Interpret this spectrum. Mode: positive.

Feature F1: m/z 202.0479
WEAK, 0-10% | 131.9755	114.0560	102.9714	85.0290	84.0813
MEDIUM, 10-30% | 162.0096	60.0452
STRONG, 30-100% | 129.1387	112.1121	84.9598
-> Fragments with one fitting formula: 114.0560 C5H8NO2+, 85.0290 C4H5O2+, 60.0452 C2H6NO+. Eluted at 96 s.

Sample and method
Sample origin: Mus musculus
Acquired on: Q-Exactive
Preparation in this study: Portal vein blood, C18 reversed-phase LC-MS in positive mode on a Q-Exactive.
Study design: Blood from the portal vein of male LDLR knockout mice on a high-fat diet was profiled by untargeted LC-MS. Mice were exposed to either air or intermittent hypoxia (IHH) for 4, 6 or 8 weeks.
Latitude and longitude as deposited: 32.84 N, 117.26 W
Material: portal vein blood
Medium: high-fat diet
Method: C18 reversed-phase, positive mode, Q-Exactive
Treatment: air (control)
Genotype: LDLR knockout
Time: 6 weeks
Data set: Mouse Blood Metabolites
Keywords: Mouse, Blood
MassIVE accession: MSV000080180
